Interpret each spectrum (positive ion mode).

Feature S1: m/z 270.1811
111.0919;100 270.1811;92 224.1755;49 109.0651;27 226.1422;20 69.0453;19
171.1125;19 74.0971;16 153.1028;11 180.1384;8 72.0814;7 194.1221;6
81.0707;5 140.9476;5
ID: C13H24N3O3+; most likely C13H23N3O3 as [M+H]+. No structure assigned. Class: Carboxylic acids and derivatives. Confidence 0.85. RT = 342 s.
Fragment ions: 69.0453: C3H5N2+; 72.0814: C4H10N+; 74.0971: C4H12N+; 81.0707: C6H9+; 109.0651: C7H9O+; 111.0919: C6H11N2+; 153.1028: C8H13N2O+; 171.1125: C8H15N2O2+; 180.1384: C11H18NO+; 224.1755: C12H22N3O+; 270.1811: C13H24N3O3+ precursor

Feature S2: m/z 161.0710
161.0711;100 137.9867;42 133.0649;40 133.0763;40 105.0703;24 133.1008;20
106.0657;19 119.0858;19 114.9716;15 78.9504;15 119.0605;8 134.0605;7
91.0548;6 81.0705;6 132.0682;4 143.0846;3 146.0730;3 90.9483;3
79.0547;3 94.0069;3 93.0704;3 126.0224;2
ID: Ion formula C9H9N2O+; adduct and structure open. Possibly formed in the source. RT = 343 s

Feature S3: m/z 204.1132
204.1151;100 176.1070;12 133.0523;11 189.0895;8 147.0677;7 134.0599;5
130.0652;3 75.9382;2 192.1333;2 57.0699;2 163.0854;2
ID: C11H14N3O+; most likely C11H13N3O as [M+H]+. No structure assigned. Confidence 0.79. RT = 346 s.
Fragment ions: 57.0699: C4H9+; 130.0652: C9H8N+; 133.0523: C8H7NO+•; 134.0599: C8H8NO+; 147.0677: C9H9NO+•; 189.0895: C10H11N3O+•; 204.1151: C11H14N3O+ precursor

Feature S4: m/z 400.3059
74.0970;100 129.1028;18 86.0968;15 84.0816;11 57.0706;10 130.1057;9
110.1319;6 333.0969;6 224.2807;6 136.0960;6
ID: Ion formula probably C22H42NO5+. Confidence 0.53. RT = 347 s.
Fragment ions: 57.0706: C4H9+; 74.0970: C4H12N+; 84.0816: C5H10N+; 86.0968: C5H12N+

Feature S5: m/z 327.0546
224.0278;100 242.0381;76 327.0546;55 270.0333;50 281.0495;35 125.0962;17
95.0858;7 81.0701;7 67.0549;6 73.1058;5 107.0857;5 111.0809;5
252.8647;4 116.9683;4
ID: Precursor loses CH2O2 to 281.0495. Tentative formulas, best first: C15H11N4O3S+, score 0.89. The first would be C15H10N4O3S as [M+H]+. Assuming C15H11N4O3S+: fragment formulas: 281.0495 C14H9N4OS+, 270.0333 C13H8N3O2S+, 242.0381 C12H8N3OS+. RT = 348 s

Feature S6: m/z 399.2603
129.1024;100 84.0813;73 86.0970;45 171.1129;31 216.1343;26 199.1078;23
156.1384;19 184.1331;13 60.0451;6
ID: Ion formula probably C19H35N4O5+. Confidence 0.70. RT = 351 s.
Fragment ions: 60.0451: C2H6NO+; 84.0813: C5H10N+; 86.0970: C5H12N+; 129.1024: C6H13N2O+; 156.1384: C9H18NO+; 171.1129: C8H15N2O2+; 184.1331: C10H18NO2+; 199.1078: C9H15N2O3+; 216.1343: C9H18N3O3+

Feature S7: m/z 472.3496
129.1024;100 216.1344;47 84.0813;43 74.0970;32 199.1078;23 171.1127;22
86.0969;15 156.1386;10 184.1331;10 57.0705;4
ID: Fragments with one fitting formula: 171.1127 C8H15N2O2+, 156.1386 C9H18NO+, 129.1024 C6H13N2O+, 86.0969 C5H12N+, 84.0813 C5H10N+, 74.0970 C4H12N+. Tentative formulas, best first: C23H46N5O5+, score 0.26. RT = 351 s

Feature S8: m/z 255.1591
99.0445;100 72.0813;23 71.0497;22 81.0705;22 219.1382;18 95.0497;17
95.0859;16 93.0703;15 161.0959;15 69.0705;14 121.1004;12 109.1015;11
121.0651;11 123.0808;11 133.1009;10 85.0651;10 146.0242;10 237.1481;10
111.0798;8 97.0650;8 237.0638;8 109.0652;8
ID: C14H23O4+; most likely C14H22O4 as [M+H]+. No structure assigned. Confidence 0.84. RT = 353 s.
Fragment ions: 69.0705: C5H9+; 71.0497: C4H7O+; 81.0705: C6H9+; 85.0651: C5H9O+; 93.0703: C7H9+; 95.0497: C6H7O+; 95.0859: C7H11+; 97.0650: C6H9O+; 99.0445: C5H7O2+; 109.0652: C7H9O+; 109.1015: C8H13+; 111.0798: C7H11O+; 121.0651: C8H9O+; 123.0808: C8H11O+; 133.1009: C10H13+; 161.0959: C11H13O+; 219.1382: C14H19O2+; 237.1481: C14H21O3+
Structure candidates for C14H22O4 [M+H]+, most likely first: 0.16 tetradecane-2,5,10,13-tetrone, CC(=O)CCC(=O)CCCCC(=O)CCC(C)=O; 0.84 something else

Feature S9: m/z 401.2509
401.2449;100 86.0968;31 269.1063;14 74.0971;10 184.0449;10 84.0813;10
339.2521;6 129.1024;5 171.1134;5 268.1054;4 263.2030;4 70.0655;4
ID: Fragments with one fitting formula: 171.1134 C8H15N2O2+, 129.1024 C6H13N2O+, 86.0968 C5H12N+, 84.0813 C5H10N+, 70.0655 C4H8N+. RT = 354 s

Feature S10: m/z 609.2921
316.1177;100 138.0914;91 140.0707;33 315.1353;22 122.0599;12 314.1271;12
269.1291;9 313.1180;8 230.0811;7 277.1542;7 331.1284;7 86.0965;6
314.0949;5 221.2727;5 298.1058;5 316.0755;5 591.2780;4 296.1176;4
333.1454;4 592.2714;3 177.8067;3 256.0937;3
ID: Fragments with one fitting formula: 140.0707 C7H10NO2+, 138.0914 C8H12NO+, 122.0599 C7H8NO+, 86.0965 C5H12N+. RT = 355 s

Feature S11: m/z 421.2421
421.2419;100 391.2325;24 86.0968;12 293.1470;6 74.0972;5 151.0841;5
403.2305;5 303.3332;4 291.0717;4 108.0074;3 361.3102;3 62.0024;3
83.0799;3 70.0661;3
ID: Ion formula probably C19H34N4NaO5+. Confidence 0.70. RT = 356 s.
Fragment ions: 62.0024: C4N+; 70.0661: C4H8N+; 74.0972: C4H12N+; 86.0968: C5H12N+; 151.0841: C6H12N2NaO+; 293.1470: C13H22N2NaO4+; 391.2325: C18H32N4NaO4+; 421.2419: C19H34N4NaO5+ precursor

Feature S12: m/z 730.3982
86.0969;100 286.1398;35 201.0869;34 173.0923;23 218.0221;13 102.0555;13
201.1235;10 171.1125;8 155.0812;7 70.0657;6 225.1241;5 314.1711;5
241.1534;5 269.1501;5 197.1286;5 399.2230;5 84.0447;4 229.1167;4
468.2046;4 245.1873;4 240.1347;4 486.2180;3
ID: Fragments with one fitting formula: 173.0923 C7H13N2O3+, 102.0555 C4H8NO2+, 86.0969 C5H12N+, 70.0657 C4H8N+. RT = 357 s

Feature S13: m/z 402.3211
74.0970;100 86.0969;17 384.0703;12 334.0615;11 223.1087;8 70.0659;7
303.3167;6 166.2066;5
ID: Ion formula probably C22H44NO5+. Confidence 0.74. RT = 359 s.
Fragment ions: 70.0659: C4H8N+; 74.0970: C4H12N+; 86.0969: C5H12N+

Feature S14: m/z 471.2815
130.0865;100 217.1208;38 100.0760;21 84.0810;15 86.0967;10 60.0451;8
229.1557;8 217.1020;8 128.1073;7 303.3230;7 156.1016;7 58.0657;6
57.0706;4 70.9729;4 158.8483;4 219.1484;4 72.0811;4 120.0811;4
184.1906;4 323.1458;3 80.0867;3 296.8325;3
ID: Fragments with one fitting formula: 130.0865 C6H12NO2+, 128.1073 C7H14NO+, 100.0760 C5H10NO+, 86.0967 C5H12N+, 84.0810 C5H10N+, 58.0657 C3H8N+. Tentative formulas, best first: C22H39N4O7+, score 0.11. RT = 360 s

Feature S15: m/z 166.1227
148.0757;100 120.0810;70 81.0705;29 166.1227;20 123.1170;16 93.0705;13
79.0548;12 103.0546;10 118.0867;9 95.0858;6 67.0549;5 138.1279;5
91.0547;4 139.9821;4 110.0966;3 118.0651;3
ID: Ion formula C10H16NO+; adduct and structure open. Confidence 0.96. RT = 360 s.
Fragment ions: 67.0549: C5H7+; 79.0548: C6H7+; 81.0705: C6H9+; 91.0547: C7H7+; 93.0705: C7H9+; 95.0858: C7H11+; 103.0546: C8H7+; 120.0810: C8H10N+; 123.1170: C9H15+; 138.1279: C9H16N+; 166.1227: C10H16NO+ precursor

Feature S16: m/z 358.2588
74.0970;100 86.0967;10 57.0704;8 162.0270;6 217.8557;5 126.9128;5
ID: Ion formula probably C19H36NO5+. Confidence 0.85. RT = 362 s.
Fragment ions: 57.0704: C4H9+; 74.0970: C4H12N+; 86.0967: C5H12N+

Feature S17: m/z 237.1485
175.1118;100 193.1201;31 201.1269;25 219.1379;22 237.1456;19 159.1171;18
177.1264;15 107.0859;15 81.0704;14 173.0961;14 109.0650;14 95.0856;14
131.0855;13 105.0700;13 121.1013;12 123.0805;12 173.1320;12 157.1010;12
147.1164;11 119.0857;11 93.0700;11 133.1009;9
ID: C14H21O3+; most likely C14H20O3 as [M+H]+. No structure assigned. Confidence 0.81. RT = 365 s.
Fragment ions: 81.0704: C6H9+; 93.0700: C7H9+; 95.0856: C7H11+; 105.0700: C8H9+; 107.0859: C8H11+; 109.0650: C7H9O+; 119.0857: C9H11+; 121.1013: C9H13+; 123.0805: C8H11O+; 131.0855: C10H11+; 133.1009: C10H13+; 147.1164: C11H15+; 157.1010: C12H13+; 159.1171: C12H15+; 173.0961: C12H13O+; 173.1320: C13H17+; 175.1118: C12H15O+; 201.1269: C14H17O+; 219.1379: C14H19O2+

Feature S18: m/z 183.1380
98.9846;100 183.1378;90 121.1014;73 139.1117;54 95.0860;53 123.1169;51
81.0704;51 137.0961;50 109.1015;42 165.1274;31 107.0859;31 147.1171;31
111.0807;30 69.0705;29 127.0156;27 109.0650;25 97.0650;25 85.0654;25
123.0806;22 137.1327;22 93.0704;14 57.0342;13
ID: Ion formula C11H19O2+; adduct and structure open. Confidence 1.00. RT = 366 s.
Fragment ions: 57.0342: C3H5O+; 69.0705: C5H9+; 81.0704: C6H9+; 85.0654: C5H9O+; 93.0704: C7H9+; 95.0860: C7H11+; 97.0650: C6H9O+; 107.0859: C8H11+; 109.0650: C7H9O+; 109.1015: C8H13+; 111.0807: C7H11O+; 121.1014: C9H13+; 123.0806: C8H11O+; 123.1169: C9H15+; 137.0961: C9H13O+; 137.1327: C10H17+; 139.1117: C9H15O+; 147.1171: C11H15+; 165.1274: C11H17O+; 183.1378: C11H19O2+ precursor
Structure candidates for C11H18O2 [M+H]+, most likely first: 0.12 4-(2-hydroxyethyl)-3,5,5-trimethylcyclohex-2-en-1-one, CC1=CC(=O)CC(C)(C)C1CCO; 0.88 something else

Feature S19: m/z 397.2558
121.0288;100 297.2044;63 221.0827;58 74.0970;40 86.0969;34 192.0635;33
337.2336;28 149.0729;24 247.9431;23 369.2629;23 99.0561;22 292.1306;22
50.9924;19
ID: Precursor loses CO to 369.2629. Fragments with one fitting formula: 86.0969 C5H12N+, 74.0970 C4H12N+. RT = 367 s

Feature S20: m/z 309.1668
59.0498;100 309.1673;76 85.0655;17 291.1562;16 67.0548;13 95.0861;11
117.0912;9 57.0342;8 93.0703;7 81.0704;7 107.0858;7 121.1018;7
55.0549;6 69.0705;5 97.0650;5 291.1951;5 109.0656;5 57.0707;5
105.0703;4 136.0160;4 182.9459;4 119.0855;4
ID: Ion formula probably C15H26NaO5+. The call may need more than this one scan. Confidence 0.62. RT = 368 s.
Fragment ions: 55.0549: C4H7+; 57.0342: C3H5O+; 57.0707: C4H9+; 59.0498: C3H7O+; 67.0548: C5H7+; 69.0705: C5H9+; 81.0704: C6H9+; 85.0655: C5H9O+; 93.0703: C7H9+; 95.0861: C7H11+; 97.0650: C6H9O+; 105.0703: C8H9+; 107.0858: C8H11+; 109.0656: C7H9O+; 117.0912: C6H13O2+; 119.0855: C9H11+; 121.1018: C9H13+; 309.1673: C15H26NaO5+ precursor

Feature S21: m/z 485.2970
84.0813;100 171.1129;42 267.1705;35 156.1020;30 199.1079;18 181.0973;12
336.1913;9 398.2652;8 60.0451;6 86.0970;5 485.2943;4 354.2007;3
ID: Fragments with one fitting formula: 171.1129 C8H15N2O2+, 156.1020 C8H14NO2+, 84.0813 C5H10N+. Tentative formulas, best first: C23H41N4O7+, score 0.12. RT = 369 s

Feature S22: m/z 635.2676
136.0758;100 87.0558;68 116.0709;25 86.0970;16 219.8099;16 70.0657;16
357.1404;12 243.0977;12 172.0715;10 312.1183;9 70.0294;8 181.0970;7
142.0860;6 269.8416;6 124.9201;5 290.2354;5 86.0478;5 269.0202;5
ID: Tentative formulas, best first: C28H38F2N8O5P+, score 0.86. The first would be C28H37F2N8O5P as [M+H]+. Assuming C28H38F2N8O5P+: fragments: 116.0709 C5H10NO2+, 87.0558 C3H7N2O+, 86.0970 C5H12N+, 70.0657 C4H8N+, 70.0294 C3H4NO+. RT = 374 s

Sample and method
Organism: Nostoc punctiforme PCC 73102
Mass spectrometer: Q Exactive HF
Method: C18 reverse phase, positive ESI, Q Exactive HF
Material: culture supernatant (SPE)
Extract: solid-phase extraction of supernatant
Project: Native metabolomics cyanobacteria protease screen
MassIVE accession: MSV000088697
